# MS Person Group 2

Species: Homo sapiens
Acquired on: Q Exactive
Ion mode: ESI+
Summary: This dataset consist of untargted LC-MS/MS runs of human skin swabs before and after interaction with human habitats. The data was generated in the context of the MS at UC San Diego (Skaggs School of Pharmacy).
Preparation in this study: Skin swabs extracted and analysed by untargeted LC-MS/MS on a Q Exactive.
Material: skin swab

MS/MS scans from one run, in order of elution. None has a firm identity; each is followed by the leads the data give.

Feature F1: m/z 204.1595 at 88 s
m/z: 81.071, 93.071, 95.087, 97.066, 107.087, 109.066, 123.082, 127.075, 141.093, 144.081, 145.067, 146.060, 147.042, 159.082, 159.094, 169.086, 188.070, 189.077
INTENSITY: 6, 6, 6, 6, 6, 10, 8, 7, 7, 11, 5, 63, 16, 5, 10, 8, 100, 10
Best ion formula, uncertain: C10H22NO3+. The call may need more than this one scan. Much of the strong signal is not assigned to this ion.

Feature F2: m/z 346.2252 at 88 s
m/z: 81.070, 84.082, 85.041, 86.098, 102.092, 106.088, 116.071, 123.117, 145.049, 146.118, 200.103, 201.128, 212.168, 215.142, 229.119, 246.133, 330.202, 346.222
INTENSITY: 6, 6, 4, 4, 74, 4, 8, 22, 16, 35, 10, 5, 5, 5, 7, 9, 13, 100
Small ions: 146.118 C7H16NO2+, 123.117 C9H15+, 116.071 C5H10NO2+, 102.092 C5H12NO+, 81.070 C6H9+. No formula scored well. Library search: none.

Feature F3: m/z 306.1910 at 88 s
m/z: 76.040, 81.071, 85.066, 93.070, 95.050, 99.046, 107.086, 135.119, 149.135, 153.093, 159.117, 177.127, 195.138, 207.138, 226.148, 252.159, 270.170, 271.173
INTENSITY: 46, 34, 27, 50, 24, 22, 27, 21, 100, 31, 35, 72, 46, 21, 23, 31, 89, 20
Likely formula C14H27NO6 ([M+H]+, ion C14H28NO6+).

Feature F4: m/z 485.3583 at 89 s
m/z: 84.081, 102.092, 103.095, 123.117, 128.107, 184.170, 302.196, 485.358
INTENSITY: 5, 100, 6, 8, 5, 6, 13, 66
[M+H]+ of C26H48N2O6, probably CC1(C)CC(OC(=O)CCC(=O)OC2CC(C)(C)N(CCO)C(C)(C)C2)CC(C)(C)N1CCO. Class: Piperidines.
Candidates for C26H48N2O6 [M+H]+, with the chance of each: CC1(C)CC(OC(=O)CCC(=O)OC2CC(C)(C)N(CCO)C(C)(C)C2)CC(C)(C)N1CCO: 0.72 | CCON1C(C)(C)CC(OC(=O)CCC(=O)OC2CC(C)(C)N(OCC)C(C)(C)C2)CC1(C)C: 0.04 | something else: 0.24
Fragment ions: 84.081 C5H10N+ tetrahydropyridinium (piperidine type) | 102.092 C5H12NO+ | 123.117 C9H15+ | 128.107 C7H14NO+ | 184.170 C11H22NO+ | 302.196 C15H28NO5+ (C11H21NO lost) | 485.358 precursor

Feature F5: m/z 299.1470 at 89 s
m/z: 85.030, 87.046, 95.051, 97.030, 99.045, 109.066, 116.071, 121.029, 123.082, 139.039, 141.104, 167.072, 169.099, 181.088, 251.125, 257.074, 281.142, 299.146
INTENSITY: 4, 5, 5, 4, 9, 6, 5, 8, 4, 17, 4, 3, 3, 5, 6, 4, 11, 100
Small ions: 139.039 C7H7O3+, 116.071 C5H10NO2+, 99.045 C5H7O2+. No formula scored well. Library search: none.

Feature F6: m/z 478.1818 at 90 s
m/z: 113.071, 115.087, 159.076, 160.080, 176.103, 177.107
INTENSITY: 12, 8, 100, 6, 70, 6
Candidate ion formulas, none certain: C22H28N3O9+ (87% of fragment height). The first would be C22H27N3O9 as [M+H]+. Assuming C22H28N3O9+: fragment formulas: 176.103 C6H14N3O3+, 159.076 C6H11N2O3+, 115.087 C5H11N2O+, 113.071 C5H9N2O+. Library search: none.

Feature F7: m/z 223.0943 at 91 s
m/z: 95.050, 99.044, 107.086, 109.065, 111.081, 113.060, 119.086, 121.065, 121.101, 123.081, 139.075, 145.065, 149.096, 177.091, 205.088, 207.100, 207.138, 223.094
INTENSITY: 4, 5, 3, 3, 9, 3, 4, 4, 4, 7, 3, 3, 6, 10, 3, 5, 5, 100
Best ion formula, uncertain: C10H16NaO4+.
Fragment ions: 95.050 C6H7O+ (C4H9NaO3 lost) | 99.044 C5H7O2+ (C5H9NaO2 lost) | 107.086 C8H11+ (C2H5NaO4 lost) | 109.065 C7H9O+ (C3H7NaO3 lost) | 111.081 C7H11O+ (C3H5NaO3 lost) | 113.060 C6H9O2+ (C4H7NaO2 lost) | 119.086 C9H11+ (CH5NaO4 lost) | 121.065 C8H9O+ (C2H7NaO3 lost) | 139.075 C8H11O2+ (C2H5NaO2 lost) | 145.065 C10H9O+ (H7NaO3 lost) | 149.096 C10H13O+ (H3NaO3 lost) | 223.094 precursor

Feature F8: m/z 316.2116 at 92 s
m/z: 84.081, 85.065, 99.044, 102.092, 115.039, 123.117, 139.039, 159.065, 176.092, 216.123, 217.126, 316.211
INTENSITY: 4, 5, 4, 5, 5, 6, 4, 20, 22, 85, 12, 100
[M+H]+ of C16H29NO5; best candidate, uncertain: COC(=O)CCC(=O)OCCN1C(C)(C)CC(O)CC1(C)C.
Candidates for C16H29NO5 [M+H]+, with the chance of each: COC(=O)CCC(=O)OCCN1C(C)(C)CC(O)CC1(C)C: 0.64 | C=C(CC(=O)OC)OOCCN1C(C)(C)CC(O)CC1(C)C: 0.06 | COC(=O)CCC(=O)OCCN1C(C)(C)CCC(O)C1(C)C: 0.03 | something else: 0.27
Fragment ions: 84.081 C5H10N+ | 85.065 C5H9O+ | 99.044 C5H7O2+ | 102.092 C5H12NO+ | 115.039 C5H7O3+ | 123.117 C9H15+ (C7H15NO5 lost) | 139.039 C7H7O3+ (C9H23NO2 lost) | 159.065 C7H11O4+ (C9H19NO lost) | 176.092 C7H14NO4+ (C9H16O lost) | 216.123 C10H18NO4+ (C6H12O lost) | 316.211 precursor

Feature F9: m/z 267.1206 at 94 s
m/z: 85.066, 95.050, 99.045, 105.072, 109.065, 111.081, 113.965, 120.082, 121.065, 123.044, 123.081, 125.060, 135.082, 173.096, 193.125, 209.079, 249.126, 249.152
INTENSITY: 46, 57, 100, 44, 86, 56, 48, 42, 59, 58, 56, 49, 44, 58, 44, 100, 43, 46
Small ions: 125.060 C7H9O2+, 111.081 C7H11O+, 109.065 C7H9O+, 99.045 C5H7O2+, 95.050 C6H7O+. No formula scored well. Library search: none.

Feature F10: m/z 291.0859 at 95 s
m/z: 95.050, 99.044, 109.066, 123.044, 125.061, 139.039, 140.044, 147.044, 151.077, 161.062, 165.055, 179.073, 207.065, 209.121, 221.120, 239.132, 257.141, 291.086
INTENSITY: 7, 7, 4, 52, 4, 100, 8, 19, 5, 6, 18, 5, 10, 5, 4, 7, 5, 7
[M+H]+ of C15H14O6, probably epicatechin, Oc1cc(O)c2c(c1)OC(c1ccc(O)c(O)c1)C(O)C2. Class: Flavonoids.
Candidates for C15H14O6 [M+H]+, with the chance of each: epicatechin, Oc1cc(O)c2c(c1)OC(c1ccc(O)c(O)c1)C(O)C2: 0.80 | something else: 0.20
Fragment ions: 95.050 C6H7O+ (C9H8O5 lost) | 99.044 C5H7O2+ (C10H8O4 lost) | 123.044 C7H7O2+ (C8H8O4 lost) | 139.039 C7H7O3+ (C8H8O3 lost) | 147.044 C9H7O2+ (C6H8O4 lost) | 165.055 C9H9O3+ (C6H6O3 lost) | 207.065 C11H11O4+ (C4H4O2 lost) | 291.086 precursor

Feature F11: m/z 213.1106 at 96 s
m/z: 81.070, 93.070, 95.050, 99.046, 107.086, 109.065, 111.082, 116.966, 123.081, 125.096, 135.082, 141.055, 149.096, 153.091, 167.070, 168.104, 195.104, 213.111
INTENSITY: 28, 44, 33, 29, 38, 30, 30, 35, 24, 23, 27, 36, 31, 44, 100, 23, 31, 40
Best ion formula, uncertain: C9H18NaO4+. The call may need more than this one scan.

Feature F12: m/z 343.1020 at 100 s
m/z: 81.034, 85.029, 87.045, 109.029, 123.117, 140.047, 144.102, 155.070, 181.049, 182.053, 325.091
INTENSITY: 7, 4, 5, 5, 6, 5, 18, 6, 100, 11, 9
[M+H-H2O]+ of C15H20O10; a weak lead is COc1cc(C(=O)OCC2OC(O)C(O)C(O)C2O)cc(OC)c1O or something close to it.
Candidates for C15H20O10 [M+H-H2O]+, with the chance of each: COc1cc(C(=O)OCC2OC(O)C(O)C(O)C2O)cc(OC)c1O: 0.36 | Benzoic acid + 1O, 2MeO, O-Hex, COc1cc(C(=O)OC2OC(CO)C(O)C(O)C2O)cc(OC)c1O: 0.04 | something else: 0.60
Fragment ions: 81.034 C5H5O+ | 85.029 C4H5O2+ | 87.045 C4H7O2+ | 109.029 C6H5O2+ | 123.117 C9H15+ | 155.070 C8H11O3+ (C7H8O6 lost) | 181.049 C9H9O4+ (C6H10O5 lost) | 325.091 C15H17O8+ (H2O lost)

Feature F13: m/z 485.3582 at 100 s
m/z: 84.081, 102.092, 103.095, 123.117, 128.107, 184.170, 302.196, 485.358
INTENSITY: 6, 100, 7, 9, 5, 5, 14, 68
[M+H]+ of C26H48N2O6, probably CC1(C)CC(OC(=O)CCC(=O)OC2CC(C)(C)N(CCO)C(C)(C)C2)CC(C)(C)N1CCO. Class: Piperidines.
Candidates for C26H48N2O6 [M+H]+, with the chance of each: CC1(C)CC(OC(=O)CCC(=O)OC2CC(C)(C)N(CCO)C(C)(C)C2)CC(C)(C)N1CCO: 0.72 | CCON1C(C)(C)CC(OC(=O)CCC(=O)OC2CC(C)(C)N(OCC)C(C)(C)C2)CC1(C)C: 0.04 | something else: 0.24
Fragment ions: 84.081 C5H10N+ tetrahydropyridinium (piperidine type) | 102.092 C5H12NO+ | 123.117 C9H15+ | 128.107 C7H14NO+ | 184.170 C11H22NO+ | 302.196 C15H28NO5+ (C11H21NO lost) | 485.358 precursor

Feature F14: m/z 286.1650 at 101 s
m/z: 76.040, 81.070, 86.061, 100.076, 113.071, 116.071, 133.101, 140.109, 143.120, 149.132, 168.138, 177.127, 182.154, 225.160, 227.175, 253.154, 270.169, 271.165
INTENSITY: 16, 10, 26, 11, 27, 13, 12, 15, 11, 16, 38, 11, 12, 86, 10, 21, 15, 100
Best ion formula, uncertain: C14H24NO5+. A better scan would help confirm this. Much of the strong signal is not assigned to this ion.

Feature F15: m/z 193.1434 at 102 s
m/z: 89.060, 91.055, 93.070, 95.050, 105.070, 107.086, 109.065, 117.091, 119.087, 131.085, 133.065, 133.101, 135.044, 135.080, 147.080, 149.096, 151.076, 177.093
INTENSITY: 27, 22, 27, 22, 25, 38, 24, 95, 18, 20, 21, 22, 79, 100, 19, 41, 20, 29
Likely formula C9H20O4 ([M+H]+, ion C9H21O4+). Much of the strong signal is not assigned to this ion.

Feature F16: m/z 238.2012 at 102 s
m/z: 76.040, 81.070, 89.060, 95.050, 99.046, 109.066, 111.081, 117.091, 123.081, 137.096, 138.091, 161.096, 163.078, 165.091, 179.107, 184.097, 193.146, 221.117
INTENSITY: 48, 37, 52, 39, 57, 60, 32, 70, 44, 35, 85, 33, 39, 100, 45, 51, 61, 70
Best ion formula, uncertain: C11H28NO4+. A better scan would help confirm this. Much of the strong signal is not assigned to this ion.

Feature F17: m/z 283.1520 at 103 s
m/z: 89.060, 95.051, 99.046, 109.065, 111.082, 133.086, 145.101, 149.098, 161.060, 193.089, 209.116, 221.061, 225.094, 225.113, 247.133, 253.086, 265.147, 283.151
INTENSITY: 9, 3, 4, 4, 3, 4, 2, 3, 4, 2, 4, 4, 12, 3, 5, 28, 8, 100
Small ions: 145.101 C11H13+, 133.086 C6H13O3+, 89.060 C4H9O2+. No formula scored well. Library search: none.

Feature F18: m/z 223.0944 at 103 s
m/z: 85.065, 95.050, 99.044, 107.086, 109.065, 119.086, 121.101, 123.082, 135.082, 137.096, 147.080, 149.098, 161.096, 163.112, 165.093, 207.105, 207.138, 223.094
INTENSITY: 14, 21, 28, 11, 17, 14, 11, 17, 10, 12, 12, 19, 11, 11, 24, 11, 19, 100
Likely formula C10H16O4 ([M+Na]+, ion C10H16NaO4+).
Fragment ions: 85.065 C5H9O+ (C5H7NaO3 lost) | 95.050 C6H7O+ (C4H9NaO3 lost) | 99.044 C5H7O2+ (C5H9NaO2 lost) | 107.086 C8H11+ (C2H5NaO4 lost) | 109.065 C7H9O+ (C3H7NaO3 lost) | 119.086 C9H11+ (CH5NaO4 lost) | 137.096 C9H13O+ (CH3NaO3 lost) | 147.080 C10H11O+ (H5NaO3 lost) | 223.094 precursor

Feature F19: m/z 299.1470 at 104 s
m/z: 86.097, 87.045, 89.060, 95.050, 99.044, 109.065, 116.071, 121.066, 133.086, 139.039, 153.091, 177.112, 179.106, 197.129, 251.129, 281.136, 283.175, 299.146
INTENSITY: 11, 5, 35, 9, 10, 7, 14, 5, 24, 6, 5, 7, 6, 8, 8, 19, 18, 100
Mass differences fit H2O to 281.136. Small ions: 139.039 C7H7O3+, 133.086 C6H13O3+, 116.071 C5H10NO2+, 109.065 C7H9O+, 99.044 C5H7O2+, 95.050 C6H7O+, 89.060 C4H9O2+, 87.045 C4H7O2+, 86.097 C5H12N+. No formula scored well. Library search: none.

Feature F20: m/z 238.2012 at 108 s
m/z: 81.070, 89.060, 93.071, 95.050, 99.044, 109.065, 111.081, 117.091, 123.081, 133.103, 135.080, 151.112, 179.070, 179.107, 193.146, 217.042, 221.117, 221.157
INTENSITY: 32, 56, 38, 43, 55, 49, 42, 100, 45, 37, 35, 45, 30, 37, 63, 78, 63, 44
Likely formula C11H24O4 ([M+NH4]+, ion C11H28NO4+). Much of the strong signal is not assigned to this ion.

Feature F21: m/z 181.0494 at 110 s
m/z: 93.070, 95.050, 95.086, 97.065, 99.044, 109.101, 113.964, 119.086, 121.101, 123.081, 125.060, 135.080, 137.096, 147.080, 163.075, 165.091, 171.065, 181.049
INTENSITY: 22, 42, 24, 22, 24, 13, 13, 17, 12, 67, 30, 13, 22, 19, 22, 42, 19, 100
Ion formula C9H9O4+; adduct and structure open.

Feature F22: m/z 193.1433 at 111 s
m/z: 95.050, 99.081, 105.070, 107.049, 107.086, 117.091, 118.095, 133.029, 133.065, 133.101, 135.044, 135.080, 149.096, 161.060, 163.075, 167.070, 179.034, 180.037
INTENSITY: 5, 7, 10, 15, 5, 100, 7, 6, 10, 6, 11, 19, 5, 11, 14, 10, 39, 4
Likely formula C9H20O4 ([M+H]+, ion C9H21O4+).

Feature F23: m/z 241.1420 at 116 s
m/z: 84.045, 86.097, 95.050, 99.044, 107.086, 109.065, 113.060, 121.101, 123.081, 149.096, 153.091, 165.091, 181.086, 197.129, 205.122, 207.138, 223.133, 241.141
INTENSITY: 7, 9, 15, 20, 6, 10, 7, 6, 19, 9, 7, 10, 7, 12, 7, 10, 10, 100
Mass differences fit H2O to 223.133, 2 H2O to 205.122. Small ions: 149.096 C10H13O+, 113.060 C6H9O2+, 109.065 C7H9O+, 107.086 C8H11+, 99.044 C5H7O2+, 95.050 C6H7O+, 86.097 C5H12N+. No formula scored well. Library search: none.

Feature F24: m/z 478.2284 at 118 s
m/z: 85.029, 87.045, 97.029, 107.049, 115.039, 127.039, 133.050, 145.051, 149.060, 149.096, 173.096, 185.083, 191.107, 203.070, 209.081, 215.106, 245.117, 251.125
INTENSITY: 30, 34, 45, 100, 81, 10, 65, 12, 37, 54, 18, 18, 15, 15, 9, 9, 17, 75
[M+NH4]+ of C21H32O11; probably CC(CCc1ccc(O)cc1)OC1OC(COC2OCC(O)(CO)C2O)C(O)C(O)C1O or a near isomer.
Candidates for C21H32O11 [M+NH4]+, with the chance of each: CC(CCc1ccc(O)cc1)OC1OC(COC2OCC(O)(CO)C2O)C(O)C(O)C1O: 0.18 | something else: 0.82
Fragment ions: 85.029 C4H5O2+ | 87.045 C4H7O2+ | 97.029 C5H5O2+ | 107.049 C7H7O+ | 115.039 C5H7O3+ | 127.039 C6H7O3+ | 133.050 C5H9O4+ | 149.060 C9H9O2+ | 149.096 C10H13O+ | 173.096 C12H13O+ | 185.083 C12H11NO+• | 191.107 C12H15O2+ | 203.070 C12H11O3+ | 209.081 C11H13O4+ | 215.106 C14H15O2+ | 245.117 C15H17O3+

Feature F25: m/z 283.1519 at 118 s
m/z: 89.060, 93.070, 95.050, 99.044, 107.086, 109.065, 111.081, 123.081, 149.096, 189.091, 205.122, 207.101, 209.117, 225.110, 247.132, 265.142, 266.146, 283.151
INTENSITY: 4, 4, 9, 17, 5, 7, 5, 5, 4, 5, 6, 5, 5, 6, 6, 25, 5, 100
Likely formula C13H24O5 ([M+Na]+, ion C13H24NaO5+). A better scan would help confirm this.
Fragment ions: 89.060 C4H9O2+ (C9H15NaO3 lost) | 93.070 C7H9+ (C6H15NaO5 lost) | 95.050 C6H7O+ (C7H17NaO4 lost) | 99.044 C5H7O2+ (C8H17NaO3 lost) | 107.086 C8H11+ (C5H13NaO5 lost) | 109.065 C7H9O+ (C6H15NaO4 lost) | 111.081 C7H11O+ (C6H13NaO4 lost) | 149.096 C10H13O+ (C3H11NaO4 lost) | 205.122 C13H17O2+ (H7NaO3 lost) | 209.117 C12H17O3+ (CH7NaO2 lost) | 225.110 C10H18NaO4+ (C3H6O lost) | 265.142 C13H22NaO4+ (H2O lost) | 283.151 precursor
